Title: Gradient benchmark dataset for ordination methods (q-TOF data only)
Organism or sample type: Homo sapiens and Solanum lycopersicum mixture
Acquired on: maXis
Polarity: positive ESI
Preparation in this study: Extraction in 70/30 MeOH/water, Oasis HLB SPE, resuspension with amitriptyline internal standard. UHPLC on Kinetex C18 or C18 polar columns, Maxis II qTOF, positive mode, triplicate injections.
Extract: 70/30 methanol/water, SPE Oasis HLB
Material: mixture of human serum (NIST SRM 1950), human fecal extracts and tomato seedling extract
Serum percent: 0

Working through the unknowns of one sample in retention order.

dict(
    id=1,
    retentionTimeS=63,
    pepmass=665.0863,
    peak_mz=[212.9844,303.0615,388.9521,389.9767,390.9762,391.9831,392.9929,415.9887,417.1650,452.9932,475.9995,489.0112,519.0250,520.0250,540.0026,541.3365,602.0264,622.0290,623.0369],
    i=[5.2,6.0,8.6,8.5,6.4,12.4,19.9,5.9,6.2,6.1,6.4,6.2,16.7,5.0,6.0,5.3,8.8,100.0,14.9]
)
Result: Precursor loses C3H6 to 623.0369, C6H10O4 to 519.0250.

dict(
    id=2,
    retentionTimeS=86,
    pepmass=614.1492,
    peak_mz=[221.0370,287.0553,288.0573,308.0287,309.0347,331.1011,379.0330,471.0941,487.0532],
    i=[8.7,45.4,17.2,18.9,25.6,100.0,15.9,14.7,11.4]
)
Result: Ranked ion formulas (unconfirmed): C22H29N3NaO16+ (score 0.48, explains 100%).

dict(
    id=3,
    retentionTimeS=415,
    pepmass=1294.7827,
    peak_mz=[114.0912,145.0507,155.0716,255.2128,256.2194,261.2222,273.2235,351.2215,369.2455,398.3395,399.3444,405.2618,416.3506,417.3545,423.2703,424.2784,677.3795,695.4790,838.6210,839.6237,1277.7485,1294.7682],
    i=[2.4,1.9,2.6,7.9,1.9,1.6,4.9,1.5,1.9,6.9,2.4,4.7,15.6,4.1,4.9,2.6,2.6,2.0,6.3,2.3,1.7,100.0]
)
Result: Low-mass fragments fit 155.0716 C8H11O3+.

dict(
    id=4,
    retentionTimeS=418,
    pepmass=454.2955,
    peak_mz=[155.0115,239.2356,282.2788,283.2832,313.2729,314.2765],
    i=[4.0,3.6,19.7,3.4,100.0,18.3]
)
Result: Ion formula C21H45NO7P+; adduct and structure open. This scan alone may not settle the call.

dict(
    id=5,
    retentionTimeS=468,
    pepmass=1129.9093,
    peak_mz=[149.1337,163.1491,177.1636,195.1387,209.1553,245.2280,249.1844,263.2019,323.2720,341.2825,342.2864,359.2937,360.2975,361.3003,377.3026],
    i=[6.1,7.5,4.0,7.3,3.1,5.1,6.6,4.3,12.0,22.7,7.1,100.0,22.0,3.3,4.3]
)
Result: Low-mass fragments fit 163.1491 C12H19+, 149.1337 C11H17+.

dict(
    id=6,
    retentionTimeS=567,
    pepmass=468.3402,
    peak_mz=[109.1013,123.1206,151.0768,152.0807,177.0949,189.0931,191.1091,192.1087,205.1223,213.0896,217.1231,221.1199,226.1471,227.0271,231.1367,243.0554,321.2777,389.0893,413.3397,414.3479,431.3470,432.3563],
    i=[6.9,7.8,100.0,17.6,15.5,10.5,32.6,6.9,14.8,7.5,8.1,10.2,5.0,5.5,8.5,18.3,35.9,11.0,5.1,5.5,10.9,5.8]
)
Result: Low-mass fragments fit 151.0768 C9H11O2+, 109.1013 C8H13+.

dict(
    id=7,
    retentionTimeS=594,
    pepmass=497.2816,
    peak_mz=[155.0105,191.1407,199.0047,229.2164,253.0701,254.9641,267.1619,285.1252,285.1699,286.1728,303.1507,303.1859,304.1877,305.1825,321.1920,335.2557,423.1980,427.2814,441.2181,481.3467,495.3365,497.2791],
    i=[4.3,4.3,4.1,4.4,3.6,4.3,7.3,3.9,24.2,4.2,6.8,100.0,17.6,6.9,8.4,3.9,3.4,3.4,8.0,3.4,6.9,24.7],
    assignment=["","","","","","","","","","","","","","","","","","","C24H35NaO4P+ (loss of C4H8)","","","C28H43NaO4P+ (precursor)"]
)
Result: [M+Na]+ of C28H43O4P; best candidate, uncertain: bis(2,4-ditert-butylphenyl) hydrogen phosphate, CC(C)(C)c1ccc(OP(=O)(O)Oc2ccc(C(C)(C)C)cc2C(C)(C)C)c(C(C)(C)C)c1. This ion alone may not settle the call. Estimated probability 0.53.

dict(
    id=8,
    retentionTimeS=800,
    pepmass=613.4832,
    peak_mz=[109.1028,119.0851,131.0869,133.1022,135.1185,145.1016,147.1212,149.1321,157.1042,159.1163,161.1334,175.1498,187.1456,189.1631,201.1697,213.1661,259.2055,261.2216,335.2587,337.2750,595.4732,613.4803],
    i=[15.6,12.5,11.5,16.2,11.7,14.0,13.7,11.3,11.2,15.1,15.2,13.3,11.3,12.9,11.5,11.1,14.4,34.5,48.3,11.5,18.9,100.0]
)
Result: Precursor loses H2O to 595.4732. Ranked ion formulas (unconfirmed): C34H65N2O7+ (score 0.84, explains 54%). The first would be C34H64N2O7 as [M+H]+. Under C34H65N2O7+: assigned ions: 595.4732 C34H63N2O6+, 337.2750 C21H37O3+, 335.2587 C21H35O3+, 261.2216 C18H29O+, 213.1661 C16H21+, 187.1456 C9H19N2O2+, 175.1498 C13H19+, 161.1334 C12H17+, 145.1016 C11H13+, 135.1185 C10H15+, 133.1022 C10H13+, 131.0869 C10H11+, 109.1028 C8H13+.

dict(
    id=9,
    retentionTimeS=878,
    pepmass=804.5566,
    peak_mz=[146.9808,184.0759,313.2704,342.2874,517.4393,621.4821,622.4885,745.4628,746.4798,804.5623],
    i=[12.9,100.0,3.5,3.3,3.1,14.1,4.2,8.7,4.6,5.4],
    assignment=["","C12H10NO+","","","","","C40H64NO4+ (loss of C6H15O4P)","","C42H69NO8P+ (loss of C4H10)","C46H79NO8P+ (precursor)"]
)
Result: Probably PC 38:7, C46H78NO8P, as [M+H]+. This scan alone may not settle the call. Estimated probability 0.85.

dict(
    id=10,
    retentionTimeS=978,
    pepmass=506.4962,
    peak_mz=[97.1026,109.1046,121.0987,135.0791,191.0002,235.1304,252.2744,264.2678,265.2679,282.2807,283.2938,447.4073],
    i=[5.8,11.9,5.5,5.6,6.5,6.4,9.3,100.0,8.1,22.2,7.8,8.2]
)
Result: Best ion formula, uncertain: C33H64NO2+. This scan alone may not settle the call.
